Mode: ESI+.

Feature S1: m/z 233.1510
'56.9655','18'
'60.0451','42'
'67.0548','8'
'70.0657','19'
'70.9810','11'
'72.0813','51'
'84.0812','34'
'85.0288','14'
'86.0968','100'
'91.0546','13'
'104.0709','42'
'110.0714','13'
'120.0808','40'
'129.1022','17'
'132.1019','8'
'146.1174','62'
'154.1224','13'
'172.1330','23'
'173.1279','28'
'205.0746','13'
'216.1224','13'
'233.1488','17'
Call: Fragments with one fitting formula: 104.0709 C4H10NO2+, 86.0968 C5H12N+, 85.0288 C4H5O2+, 84.0812 C5H10N+, 72.0813 C4H10N+, 70.0657 C4H8N+, 67.0548 C5H7+, 60.0451 C2H6NO+. Possible markers: 86.0968 (leucine or isoleucine immonium), 84.0812 (lysine or pipecolate immonium), 70.0657 (proline immonium). Observed at 132 s.

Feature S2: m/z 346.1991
'55.0550','10' <C4H7+>
'56.0502','9' <C3H6N+>
'69.0705','8' <C5H9+>
'70.0657','75' <C4H8N+>
'72.0813','100' <C4H10N+>
'74.0605','7' <C3H8NO+>
'84.0449','12' <C4H6NO+>
'84.0813','45' <C5H10N+>
'86.0969','92' <C5H12N+>
'88.0396','9' <C3H6NO2+>
'110.0715','17' <C5H8N3+>
'116.0706','9' <C5H10NO2+>
'120.0809','25' <C8H10N+>
'129.1023','31' <C6H13N2O+>
'132.1019','11' <C6H14NO2+>
'136.0617','45'
'169.0970','7' <C8H13N2O2+>
'187.1076','13' <C8H15N2O3+>
'201.1235','11' <C9H17N2O3+>
'215.1024','18' <C9H15N2O4+>
'229.1181','8' <C10H17N2O4+>
'247.1283','10' <C10H19N2O5+>
Call: Tentative composition C15H28N3O6+. Estimated probability 0.69. Observed at 134 s.

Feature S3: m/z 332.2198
'55.0550','10' <C4H7+>
'56.0502','7' <C3H6N+>
'70.0657','13' <C4H8N+>
'72.0813','100' <C4H10N+>
'73.0846','5'
'74.0606','45' <C3H8NO+>
'84.0448','5' <C4H6NO+>
'84.0812','9' <C5H10N+>
'86.0968','26' <C5H12N+>
'110.0715','5' <C5H8N3+>
'120.0810','4' <C8H10N+>
'128.1070','19' <C7H14NO+>
'129.1023','5' <C6H13N2O+>
'132.1019','13' <C6H14NO2+>
'138.0913','4' <C8H12NO+>
'173.1283','33' <C8H17N2O2+>
'187.1441','4' <C9H19N2O2+>
'201.1233','54' <C9H17N2O3+>
'202.1268','6'
'233.1492','32' <C10H21N2O4+>
'314.2057','5'
'332.2159','4' <C15H30N3O5+ precursor>
Call: C15H30N3O5+; most likely C15H29N3O5 as [M+H]+. No structure assigned. Class: Polypeptides. Estimated probability 0.97. Observed at 135 s.
Candidates for C15H29N3O5 [M+H]+, with the chance of each: Val-Thr-Leu, CC(C)CC(NC(=O)C(NC(=O)C(N)C(C)C)C(C)O)C(=O)O 16%; Val-Thr-Ile, CCC(C)C(NC(=O)C(NC(=O)C(N)C(C)C)C(C)O)C(=O)O 6%; other 78%

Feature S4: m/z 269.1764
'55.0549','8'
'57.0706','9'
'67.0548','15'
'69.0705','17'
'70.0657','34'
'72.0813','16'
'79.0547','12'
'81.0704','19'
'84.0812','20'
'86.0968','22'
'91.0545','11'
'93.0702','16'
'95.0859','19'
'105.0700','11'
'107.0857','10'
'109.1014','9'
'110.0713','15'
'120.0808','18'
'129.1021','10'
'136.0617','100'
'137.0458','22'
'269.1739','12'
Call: Fragments with one fitting formula: 120.0808 C8H10N+, 110.0713 C5H8N3+, 109.1014 C8H13+, 107.0857 C8H11+, 105.0700 C8H9+, 95.0859 C7H11+, 93.0702 C7H9+, 91.0545 C7H7+, 86.0968 C5H12N+, 84.0812 C5H10N+, 81.0704 C6H9+, 79.0547 C6H7+, 72.0813 C4H10N+, 70.0657 C4H8N+, 69.0705 C5H9+, 67.0548 C5H7+, 57.0706 C4H9+, 55.0549 C4H7+. Possible markers: 120.0808 (phenylalanine immonium), 110.0713 (histidine immonium), 86.0968 (leucine or isoleucine immonium). Observed at 136 s.

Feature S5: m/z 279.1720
'67.0548','4'
'69.0705','11' <C5H9+>
'70.0657','4' <C4H8N+>
'72.0813','4' <C4H10N+>
'81.0703','4'
'83.0495','2'
'84.0812','3'
'86.0968','100' <C5H12N+>
'87.1001','5'
'88.0219','10'
'91.0546','2'
'93.0703','4'
'95.0859','3'
'120.0808','32' <C8H10N+>
'122.0272','3'
'126.0220','3'
'132.0805','2'
'139.1116','7' <C9H15O+>
'149.0232','4'
'166.0861','13' <C9H12NO2+>
'209.1648','2'
'279.1699','7' <C15H23N2O3+ precursor>
Call: [M+H]+ of C15H22N2O3; probably H-Leu-Phe-OH, CC(C)CC(N)C(=O)NC(Cc1ccccc1)C(=O)O or a near isomer. Class: Carboxylic acids and derivatives. Estimated probability 0.70. Observed at 137 s.
Candidates for C15H22N2O3 [M+H]+, with the chance of each: H-Leu-Phe-OH, CC(C)CC(N)C(=O)NC(Cc1ccccc1)C(=O)O 50%; H-Ile-Phe, CCC(C)C(N)C(=O)NC(Cc1ccccc1)C(=O)O 6%; other 44%

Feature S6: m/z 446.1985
'55.0549','10' <C4H7+>
'58.9957','14' <C2H3S+>
'70.0657','43' <C4H8N+>
'72.0813','26' <C4H10N+>
'74.0606','11' <C3H8NO+>
'76.0220','100' <C2H6NS+>
'79.0548','11' <C6H7+>
'83.0496','27' <C5H7O+>
'84.0448','39' <C4H6NO+>
'84.0812','20' <C5H10N+>
'86.0968','59' <C5H12N+>
'110.0714','10' <C5H8N3+>
'116.0166','23' <C4H6NOS+>
'129.1022','13' <C6H13N2O+>
'130.0499','21' <C5H8NO3+>
'139.1116','69' <C9H15O+>
'142.0321','10' <C6H8NOS+>
'144.0113','12' <C5H6NO2S+>
'162.0217','45' <C5H8NO3S+>
'179.0483','83' <C5H11N2O3S+>
'233.0587','22' <C8H13N2O4S+>
'308.0903','44' <C10H18N3O6S+>
Call: Tentative composition C19H32N3O7S+. Class: Carboxylic acids and derivatives. Estimated probability 0.88. Observed at 139 s.
Candidates, with the chance of each: CCCCCCC=CC(=O)NC(CCC(=O)NC(CS)C(=O)NCC(=O)O)C(=O)O as [M+H]+ 15%; CCCCC=CC(CC=O)SCC(NC(=O)CCC(N)C(=O)O)C(=O)NCC(=O)O as [M+H]+ 11%; GSHNA, CCCCCC1OC(O)CC1SCC(NC(=O)CCC(N)C(=O)O)C(=O)NCC(=O)O as [M+H-H2O]+ 5%; 4-hydroxynonenal glutathione, CCCCCC(O)C(CC=O)SCC(NC(=O)CCC(N)C(=O)O)C(=O)NCC(=O)O as [M+H-H2O]+ 4%; other 65%

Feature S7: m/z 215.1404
'55.0549','5' <C4H7+>
'56.0502','28' <C3H6N+>
'67.0548','21' <C5H7+>
'69.0704','11' <C5H9+>
'70.0657','5' <C4H8N+>
'79.0548','3'
'81.0703','8' <C6H9+>
'91.0546','8' <C7H7+>
'93.0702','7' <C7H9+>
'95.0858','11' <C7H11+>
'99.0808','3'
'109.0649','3'
'109.1014','23' <C8H13+>
'119.0856','6' <C9H11+>
'136.1118','4'
'137.0596','4'
'137.0960','21' <C9H13O+>
'154.1225','100' <C9H16NO+>
'155.1260','9'
'172.1330','46' <C9H18NO2+>
'173.1364','4'
'197.1287','5' <C10H17N2O2+>
Call: Likely Dethiobiotin, CC1NC(=O)NC1CCCCCC(=O)O (C10H18N2O3, [M+H]+). Estimated probability 0.77. Observed at 137 s.
Candidates for C10H18N2O3 [M+H]+, with the chance of each: Dethiobiotin, CC1NC(=O)NC1CCCCCC(=O)O 77%; other 23%

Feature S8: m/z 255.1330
'55.0550','12' <C4H7+>
'57.0706','10' <C4H9+>
'67.0548','15' <C5H7+>
'69.0704','19' <C5H9+>
'70.0657','13' <C4H8N+>
'79.0547','12' <C6H7+>
'81.0339','9' <C5H5O+>
'81.0704','21' <C6H9+>
'83.0860','12' <C6H11+>
'84.0812','12' <C5H10N+>
'86.0968','12' <C5H12N+>
'91.0546','11' <C7H7+>
'93.0703','13' <C7H9+>
'95.0860','13' <C7H11+>
'105.0701','10' <C8H9+>
'109.1014','8' <C8H13+>
'120.0810','11' <C8H10N+>
'182.0966','11'
'195.0991','100'
'196.1026','9'
'228.1014','8'
'238.1429','10'
Call: Tentative composition C12H19N2O4+. Another ion of the same compound would help confirm this. Estimated probability 0.66. Observed at 138 s.

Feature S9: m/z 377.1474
'56.0502','5' <C3H6N+>
'57.0342','9' <C3H5O+>
'69.0340','13' <C4H5O+>
'70.0657','53' <C4H8N+>
'71.0497','4' <C4H7O+>
'72.0813','22' <C4H10N+>
'81.0340','4' <C5H5O+>
'84.0448','7' <C4H6NO+>
'84.0812','24' <C5H10N+>
'86.0968','24' <C5H12N+>
'88.0397','4' <C3H6NO2+>
'99.0443','5' <C5H7O2+>
'110.0714','8' <C5H8N3+>
'120.0808','12' <C8H10N+>
'129.1021','16' <C6H13N2O+>
'172.0866','27' <C10H10N3+>
'198.0660','5' <C11H8N3O+>
'200.0826','4' <C11H10N3O+>
'216.0764','16' <C11H10N3O2+>
'243.0871','65'
'244.0907','8'
'377.1444','100' <C17H21N4O6+ precursor>
Call: Likely Riboflavin, Cc1cc2nc3c(=O)[nH]c(=O)nc-3n(CC(O)C(O)C(O)CO)c2cc1C (C17H20N4O6, [M+H]+). Class: Pteridines and derivatives. Estimated probability 0.89. Observed at 133 s.
Candidates for C17H20N4O6 [M+H]+, with the chance of each: Riboflavin, Cc1cc2nc3c(=O)[nH]c(=O)nc-3n(CC(O)C(O)C(O)CO)c2cc1C 89%; other 11%

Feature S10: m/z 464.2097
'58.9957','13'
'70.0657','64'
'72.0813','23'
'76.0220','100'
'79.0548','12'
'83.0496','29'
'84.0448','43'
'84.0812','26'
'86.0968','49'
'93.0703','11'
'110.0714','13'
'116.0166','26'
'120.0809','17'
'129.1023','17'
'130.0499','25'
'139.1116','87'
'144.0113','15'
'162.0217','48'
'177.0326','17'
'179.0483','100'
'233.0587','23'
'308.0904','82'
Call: Fragments with one fitting formula: 130.0499 C5H8NO3+, 120.0809 C8H10N+, 93.0703 C7H9+, 86.0968 C5H12N+, 84.0812 C5H10N+, 84.0448 C4H6NO+, 83.0496 C5H7O+, 79.0548 C6H7+, 72.0813 C4H10N+, 70.0657 C4H8N+. Possible markers: 120.0809 (phenylalanine immonium), 84.0812 (lysine or pipecolate immonium), 84.0448 (glutamate or glutamine fragment). Observed at 139 s.

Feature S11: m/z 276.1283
'56.0502','11' <C3H6N+>
'58.9957','12' <C2H3S+>
'67.0548','11' <C5H7+>
'69.0705','7' <C5H9+>
'70.0657','11' <C4H8N+>
'76.0220','7' <C2H6NS+>
'86.0063','15' <C3H4NS+>
'86.9903','8' <C3H3OS+>
'91.0546','8' <C7H7+>
'93.0702','17' <C7H9+>
'95.0859','7' <C7H11+>
'97.0109','14' <C5H5S+>
'109.1014','12' <C8H13+>
'120.0809','6' <C8H10N+>
'132.0113','14' <C4H6NO2S+>
'154.1225','15' <C9H16NO+>
'172.1331','6' <C9H18NO2+>
'212.1101','19' <C11H18NOS+>
'230.1204','12' <C11H20NO2S+>
'258.1151','14' <C12H20NO3S+>
'259.0978','8'
'276.1258','100' <C12H22NO4S+ precursor>
Call: [M+H]+ of C12H21NO4S; best candidate, uncertain: 2-(7-carboxyheptyl)-1,3-thiazolidine-4-carboxylic acid, O=C(O)CCCCCCCC1NC(C(=O)O)CS1. Estimated probability 0.68. Observed at 138 s.
Candidates for C12H21NO4S [M+H]+, with the chance of each: 2-(7-carboxyheptyl)-1,3-thiazolidine-4-carboxylic acid, O=C(O)CCCCCCCC1NC(C(=O)O)CS1 68%; other 32%

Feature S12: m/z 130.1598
'56.0502','3'
'57.0706','30' <C4H9+>
'69.0705','6' <C5H9+>
'74.0242','2'
'74.0969','29' <C4H12N+>
'84.0448','96'
'84.0812','6'
'85.0480','3'
'86.0968','94' <C5H12N+>
'90.0553','8'
'97.0079','3'
'130.1590','100' <C8H20N+ precursor>
Call: Composition C8H20N+; not identified further. Class: Organonitrogen compounds. Estimated probability 0.98. Observed at 129 s.

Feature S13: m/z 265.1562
'55.0549','12' <C4H7+>
'56.0502','2'
'67.0548','3'
'69.0705','4' <C5H9+>
'70.0657','18' <C4H8N+>
'72.0813','100' <C4H10N+>
'73.0845','4'
'79.0546','2'
'81.0704','4' <C6H9+>
'84.0812','11' <C5H10N+>
'85.0288','22' <C4H5O2+>
'86.0968','10' <C5H12N+>
'91.0545','3'
'95.0857','3'
'110.0715','5'
'116.0706','6' <C5H10NO2+>
'120.0808','28' <C8H10N+>
'121.0841','4'
'129.1023','7' <C6H13N2O+>
'166.0860','13' <C9H12NO2+>
'207.0653','3'
'265.1548','7' <C14H21N2O3+ precursor>
Call: [M+H]+ of C14H20N2O3; probably Valylphenylalanine, CC(C)C(N)C(=O)NC(Cc1ccccc1)C(=O)O or a near isomer. Class: Carboxylic acids and derivatives. Estimated probability 0.71. Observed at 132 s.
Candidates for C14H20N2O3 [M+H]+, with the chance of each: Valylphenylalanine, CC(C)C(N)C(=O)NC(Cc1ccccc1)C(=O)O 71%; other 29%

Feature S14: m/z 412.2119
'60.0814','13' <C3H10N+>
'67.0548','7' <C5H7+>
'70.0657','19' <C4H8N+>
'71.0735','4'
'72.0813','7' <C4H10N+>
'84.0449','3'
'84.0812','9' <C5H10N+>
'86.0968','56' <C5H12N+>
'87.1002','3'
'98.9845','2'
'104.1072','82' <C5H14NO+>
'105.1106','4'
'109.1014','6' <C8H13+>
'110.0714','8'
'120.0809','7' <C8H10N+>
'124.9998','26' <C2H6O4P+>
'129.1022','5'
'184.0732','100' <C5H15NO4P+>
'185.0770','5'
'229.1429','3'
'394.1978','5' <C17H33NO7P+>
'412.2085','34' <C17H35NO8P+ precursor>
Call: Tentatively the lipid LPC 9:1;O (C17H34NO8P, [M+H]+). Estimated probability 0.74. Observed at 137 s.

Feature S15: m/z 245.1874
'56.0502','2'
'60.0815','2'
'69.0705','4' <C5H9+>
'70.0657','7' <C4H8N+>
'72.0813','3'
'74.0606','5' <C3H8NO+>
'79.0548','2'
'84.0449','2'
'84.0812','8' <C5H10N+>
'85.0289','27' <C4H5O2+>
'86.0969','100' <C5H12N+>
'87.1001','5'
'91.0546','2'
'112.0507','4'
'113.0347','5' <C4H5N2O2+>
'120.0807','2'
'129.1022','4' <C6H13N2O+>
'132.1018','4' <C6H14NO2+>
'146.1173','6' <C7H16NO2+>
'187.0963','3'
'227.0846','2'
'245.1860','8' <C12H25N2O3+ precursor>
Call: [M+H]+ of C12H24N2O3; probably H-Leu-Ile-OH, CCC(C)C(NC(=O)C(N)CC(C)C)C(=O)O or a near isomer. Estimated probability 0.71. Observed at 135 s.
Candidates for C12H24N2O3 [M+H]+, with the chance of each: H-Leu-Ile-OH, CCC(C)C(NC(=O)C(N)CC(C)C)C(=O)O 9%; Leucylleucine, CC(C)CC(N)C(=O)NC(CC(C)C)C(=O)O 5%; H-Ile-Leu-OH, CCC(C)C(N)C(=O)NC(CC(C)C)C(=O)O 5%; Isoleucylisoleucine, CCC(C)C(N)C(=O)NC(C(=O)O)C(C)CC 4%; other 77%

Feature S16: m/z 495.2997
'55.0550','5' <C4H7+>
'56.0502','10' <C3H6N+>
'60.0451','5' <C2H6NO+>
'70.0657','100' <C4H8N+>
'71.0691','5'
'72.0814','40' <C4H10N+>
'74.0606','7' <C3H8NO+>
'84.0449','21' <C4H6NO+>
'84.0813','63' <C5H10N+>
'86.0969','48' <C5H12N+>
'100.0760','10' <C5H10NO+>
'102.0553','8' <C4H8NO2+>
'110.0715','20' <C5H8N3+>
'112.1123','12' <C7H14N+>
'113.0711','5' <C5H9N2O+>
'116.0707','7' <C5H10NO2+>
'120.0809','13' <C8H10N+>
'129.1023','31' <C6H13N2O+>
'136.0757','7' <C8H10NO+>
'155.1178','9' <C8H15N2O+>
'225.0905','10' <C15H13O2+>
'495.2965','34' <C28H39N4O4+ precursor>
Call: C28H39N4O4+; most likely C28H38N4O4 as [M+H]+. No structure assigned. Estimated probability 0.77. Observed at 134 s.
Candidates for C28H38N4O4 [M+H]+, with the chance of each: O=C1CC2NCCCNCCCCN(CCCN1)C(=O)CCc1ccc(O)c(c1)Oc1ccc2cc1 (in silico) 17%; other 83%

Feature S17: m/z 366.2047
'55.0550','7' <C4H7+>
'56.0502','12' <C3H6N+>
'58.0658','5' <C3H8N+>
'70.0657','55' <C4H8N+>
'72.0813','61' <C4H10N+>
'74.0606','23' <C3H8NO+>
'84.0449','13' <C4H6NO+>
'84.0812','24' <C5H10N+>
'86.0968','32' <C5H12N+>
'101.0712','21' <C4H9N2O+>
'110.0714','15' <C5H8N3+>
'110.0966','6' <C7H12N+>
'116.0707','6' <C5H10NO2+>
'120.0808','23' <C8H10N+>
'128.1070','16' <C7H14NO+>
'129.1023','22' <C6H13N2O+>
'136.0755','4'
'166.0861','8' <C9H12NO2+>
'173.1283','100' <C8H17N2O2+>
'174.1319','8'
'201.1233','51' <C9H17N2O3+>
'202.1269','4'
Call: Tentatively Ser-Ile-Phe, CCC(C)C(NC(=O)C(N)CO)C(=O)NC(Cc1ccccc1)C(=O)O or a related isomer (C18H27N3O5, [M+H]+). Class: Polypeptides. Estimated probability 0.51. Observed at 135 s.

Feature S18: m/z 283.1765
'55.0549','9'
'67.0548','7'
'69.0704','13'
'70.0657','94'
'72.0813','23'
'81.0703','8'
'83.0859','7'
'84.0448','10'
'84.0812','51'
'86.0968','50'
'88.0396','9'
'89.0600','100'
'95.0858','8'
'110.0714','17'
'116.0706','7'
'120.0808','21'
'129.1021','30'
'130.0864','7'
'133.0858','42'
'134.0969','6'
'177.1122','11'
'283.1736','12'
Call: Candidate ion formulas, none certain: C13H23N4O3+, score 0.53. The first would be C13H22N4O3 as [M+H]+. If C13H23N4O3+: fragments: 134.0969 C9H12N+, 130.0864 C6H12NO2+, 129.1021 C6H13N2O+, 120.0808 C8H10N+, 116.0706 C5H10NO2+, 110.0714 C5H8N3+, 95.0858 C7H11+, 88.0396 C3H6NO2+, 86.0968 C5H12N+, 84.0812 C5H10N+, 84.0448 C4H6NO+, 83.0859 C6H11+, 81.0703 C6H9+, 72.0813 C4H10N+, 70.0657 C4H8N+, 69.0704 C5H9+, 67.0548 C5H7+, 55.0549 C4H7+. Observed at 129 s.

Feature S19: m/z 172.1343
'55.0549','19' <C4H7+>
'56.0502','48' <C3H6N+>
'67.0548','31' <C5H7+>
'69.0705','27' <C5H9+>
'72.0449','23' <C3H6NO+>
'81.0704','10' <C6H9+>
'83.0860','14' <C6H11+>
'84.0448','12' <C4H6NO+>
'86.0968','56' <C5H12N+>
'89.0713','18'
'91.0546','13' <C7H7+>
'93.0702','11' <C7H9+>
'95.0859','16' <C7H11+>
'97.0651','10' <C6H9O+>
'109.1014','42' <C8H13+>
'122.0192','9'
'128.1070','15' <C7H14NO+>
'137.0959','10' <C9H13O+>
'146.0600','21'
'150.0141','12'
'154.1225','100' <C9H16NO+>
'172.1330','39' <C9H18NO2+ precursor>
Call: [M+H]+ of C9H17NO2; best candidate, uncertain: gabapentin, NCC1(CC(=O)O)CCCCC1. Estimated probability 0.64. Observed at 137 s.
Candidates for C9H17NO2 [M+H]+, with the chance of each: gabapentin, NCC1(CC(=O)O)CCCCC1 64%; other 36%

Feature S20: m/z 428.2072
'55.0549','6' <C4H7+>
'56.0502','7' <C3H6N+>
'60.0814','15' <C3H10N+>
'70.0657','52' <C4H8N+>
'71.0735','4'
'72.0813','19' <C4H10N+>
'84.0448','5' <C4H6NO+>
'84.0812','21' <C5H10N+>
'86.0968','81' <C5H12N+>
'87.0999','4'
'97.1014','4' <C7H13+>
'104.0530','5'
'104.1072','95' <C5H14NO+>
'105.1104','5'
'110.0714','15'
'120.0809','7' <C8H10N+>
'124.9999','25' <C2H6O4P+>
'129.1023','14'
'184.0732','100' <C5H15NO4P+>
'185.0765','5'
'410.1932','6' <C17H33NO8P+>
'428.2032','37' <C17H35NO9P+ precursor>
Call: Likely the lipid LPC 9:1;O2 (C17H34NO9P, [M+H]+). Estimated probability 0.75. Observed at 137 s.

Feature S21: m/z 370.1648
'55.0549','9' <C4H7+>
'62.0607','17' <C2H8NO+>
'67.0548','48' <C5H7+>
'69.0705','9' <C5H9+>
'70.0657','58' <C4H8N+>
'72.0813','19' <C4H10N+>
'81.0704','15' <C6H9+>
'84.0448','8' <C4H6NO+>
'84.0812','32' <C5H10N+>
'86.0968','34' <C5H12N+>
'95.0859','13' <C7H11+>
'109.1014','57' <C8H13+>
'110.0715','15'
'120.0809','19' <C8H10N+>
'129.1022','22'
'155.1065','8' <C9H15O2+>
'173.1169','14' <C9H17O3+>
'229.1430','100' <C12H21O4+>
'230.1464','13'
'309.1093','19' <C12H22O7P+>
'334.1405','13' <C14H25NO6P+>
'352.1511','29' <C14H27NO7P+>
Call: Tentatively the lipid LPE 9:1;O (C14H28NO8P, [M+H]+). Estimated probability 0.91. Observed at 136 s.

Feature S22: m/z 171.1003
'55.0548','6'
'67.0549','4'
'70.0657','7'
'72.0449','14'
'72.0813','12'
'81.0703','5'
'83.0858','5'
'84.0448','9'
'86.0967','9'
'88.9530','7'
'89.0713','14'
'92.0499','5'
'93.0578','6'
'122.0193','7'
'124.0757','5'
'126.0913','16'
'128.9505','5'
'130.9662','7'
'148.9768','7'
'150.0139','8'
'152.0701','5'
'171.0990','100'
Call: Fragments with one fitting formula: 92.0499 C6H6N+, 83.0858 C6H11+, 81.0703 C6H9+, 67.0549 C5H7+, 55.0548 C4H7+. Observed at 131 s.

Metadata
Species: Mus musculus
MS platform: Q Exactive Plus
This injection: time: 17 days after infection; health: acute Chagas disease; material: oesophagus; treatment: infected, carnitine; method: C8 column, positive mode, Q Exactive Plus; strain: C3H/HeJ
Data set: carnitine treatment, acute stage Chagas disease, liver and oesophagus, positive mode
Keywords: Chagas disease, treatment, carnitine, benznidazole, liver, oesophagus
